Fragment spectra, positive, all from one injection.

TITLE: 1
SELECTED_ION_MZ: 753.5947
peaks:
[109.1000:116] (C8H13+)
[149.1286:117]
[177.1611:123] (C13H21+)
[195.1380:149] (C12H19O2+)
[339.2617:221]
[357.2745:999] (C24H37O2+)
[358.2782:264]
[359.2897:844] (C24H39O2+)
[360.2948:284]
[375.2858:279] (C24H39O3+)
-> Tentative composition C48H81O6+. Class: Steroids and steroid derivatives. (p = 0.69). RT = 7.6 min

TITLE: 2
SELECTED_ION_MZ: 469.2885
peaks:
[98.9827:363] (H4O4P+)
[155.0083:999] (C3H8O5P+)
[173.0203:82] (C3H10O6P+)
[229.0426:123]
[421.2632:49]
[449.2299:44]
[467.3078:66]
-> Tentatively the lipid LPG O-16:1 (C22H45O8P, [M+H]+). (p = 0.69). RT = 7.6 min

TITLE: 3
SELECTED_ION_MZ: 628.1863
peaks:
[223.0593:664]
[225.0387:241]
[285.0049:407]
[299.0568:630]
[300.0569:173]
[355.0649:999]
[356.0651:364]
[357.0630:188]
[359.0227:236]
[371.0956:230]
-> Likely siloxane background ion. (p = 0.95). RT = 9.4 min

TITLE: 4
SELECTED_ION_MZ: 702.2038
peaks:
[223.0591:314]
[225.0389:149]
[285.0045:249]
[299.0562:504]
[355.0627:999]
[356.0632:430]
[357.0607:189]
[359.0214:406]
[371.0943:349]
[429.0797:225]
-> Likely siloxane background ion. (p = 0.95). RT = 9.8 min

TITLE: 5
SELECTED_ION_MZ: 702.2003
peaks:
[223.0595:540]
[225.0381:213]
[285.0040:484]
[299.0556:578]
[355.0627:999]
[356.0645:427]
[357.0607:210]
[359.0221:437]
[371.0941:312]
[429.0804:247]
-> Likely siloxane background ion. (p = 0.95). RT = 9.9 min

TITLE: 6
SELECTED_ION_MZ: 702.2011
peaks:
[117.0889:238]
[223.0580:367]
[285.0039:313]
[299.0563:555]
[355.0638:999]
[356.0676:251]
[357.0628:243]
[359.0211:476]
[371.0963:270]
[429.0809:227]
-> Likely siloxane background ion. (p = 0.95). RT = 9.9 min

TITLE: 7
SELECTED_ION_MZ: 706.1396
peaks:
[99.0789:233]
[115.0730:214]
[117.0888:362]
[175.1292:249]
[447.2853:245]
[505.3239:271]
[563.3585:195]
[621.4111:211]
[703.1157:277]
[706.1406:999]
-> No formula scored well. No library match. RT = 10.2 min

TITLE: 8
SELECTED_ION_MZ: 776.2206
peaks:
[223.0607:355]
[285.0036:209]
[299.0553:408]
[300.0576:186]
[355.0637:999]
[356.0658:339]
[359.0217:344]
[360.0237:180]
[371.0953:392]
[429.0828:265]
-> Likely siloxane background ion. (p = 0.95). RT = 10.3 min

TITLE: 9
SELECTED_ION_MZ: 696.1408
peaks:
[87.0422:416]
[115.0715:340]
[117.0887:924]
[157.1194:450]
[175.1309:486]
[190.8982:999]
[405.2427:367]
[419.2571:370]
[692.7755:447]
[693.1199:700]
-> By mass alone: 87.0422 C4H7O2+. No formula scored well. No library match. RT = 10.4 min

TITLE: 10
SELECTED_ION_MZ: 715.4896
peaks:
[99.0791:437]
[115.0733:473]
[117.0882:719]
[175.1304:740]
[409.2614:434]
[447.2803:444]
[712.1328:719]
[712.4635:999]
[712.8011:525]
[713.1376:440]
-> No formula scored well. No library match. RT = 10.6 min

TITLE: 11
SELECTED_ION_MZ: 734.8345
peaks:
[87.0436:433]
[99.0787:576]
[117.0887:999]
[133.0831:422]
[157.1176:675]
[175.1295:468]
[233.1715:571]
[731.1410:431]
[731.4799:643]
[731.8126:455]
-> By mass alone: 87.0436 C4H7O2+. No formula scored well. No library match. RT = 10.9 min

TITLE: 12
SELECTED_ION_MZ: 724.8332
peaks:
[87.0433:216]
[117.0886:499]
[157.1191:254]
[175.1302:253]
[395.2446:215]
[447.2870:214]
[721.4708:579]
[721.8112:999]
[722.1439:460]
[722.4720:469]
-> By mass alone: 87.0433 C4H7O2+. No formula scored well. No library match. RT = 11.3 min

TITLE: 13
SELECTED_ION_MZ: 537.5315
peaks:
[162.9983:88]
[281.2923:126] (C18H37N2+)
[282.2778:999] (C18H36NO+)
[283.2810:139]
[299.3033:231] (C18H39N2O+)
[300.3033:31]
[310.3047:23]
[537.5363:26] (precursor)
-> Tentatively N-[2-(hexadecanoylamino)ethyl]hexadecanamide, CCCCCCCCCCCCCCCC(=O)NCCNC(=O)CCCCCCCCCCCCCCC or a related isomer (C34H68N2O2, [M+H]+). Class: Fatty Acyls. (p = 0.68). RT = 12.0 min.
Possible structures for C34H68N2O2 [M+H]+ (probability): N-[2-(hexadecanoylamino)ethyl]hexadecanamide, CCCCCCCCCCCCCCCC(=O)NCCNC(=O)CCCCCCCCCCCCCCC, p=0.68; other, p=0.32

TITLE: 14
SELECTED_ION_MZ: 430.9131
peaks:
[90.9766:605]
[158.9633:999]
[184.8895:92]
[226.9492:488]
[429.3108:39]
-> Likely inorganic or metal-containing ion. (p = 0.80). RT = 12.2 min

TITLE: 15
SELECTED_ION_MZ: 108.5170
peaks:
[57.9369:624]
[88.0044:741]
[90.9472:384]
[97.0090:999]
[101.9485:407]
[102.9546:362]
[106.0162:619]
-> Likely inorganic or metal-containing ion. This scan alone may not settle the call. (p = 0.76). RT = 12.3 min

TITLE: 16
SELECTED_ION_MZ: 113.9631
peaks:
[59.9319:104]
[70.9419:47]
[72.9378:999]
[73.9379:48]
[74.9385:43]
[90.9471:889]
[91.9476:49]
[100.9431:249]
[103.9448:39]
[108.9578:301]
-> Likely inorganic or metal-containing ion. (p = 0.80). RT = 12.4 min

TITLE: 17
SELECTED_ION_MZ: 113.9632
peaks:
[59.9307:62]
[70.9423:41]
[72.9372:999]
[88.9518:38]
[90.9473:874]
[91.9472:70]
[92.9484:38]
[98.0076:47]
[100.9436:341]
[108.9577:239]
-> Likely inorganic or metal-containing ion. (p = 0.80). RT = 12.4 min

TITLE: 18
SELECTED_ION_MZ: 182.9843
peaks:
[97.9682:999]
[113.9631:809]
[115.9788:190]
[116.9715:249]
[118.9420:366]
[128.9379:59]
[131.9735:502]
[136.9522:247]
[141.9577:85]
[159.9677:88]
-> Likely inorganic or metal-containing ion. (p = 0.80). RT = 12.4 min

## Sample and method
Organism: Rattus norvegicus
MS platform: impact
Preparation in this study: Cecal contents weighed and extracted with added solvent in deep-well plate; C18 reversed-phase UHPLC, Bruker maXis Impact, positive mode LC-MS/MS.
Material: cecal content
Method: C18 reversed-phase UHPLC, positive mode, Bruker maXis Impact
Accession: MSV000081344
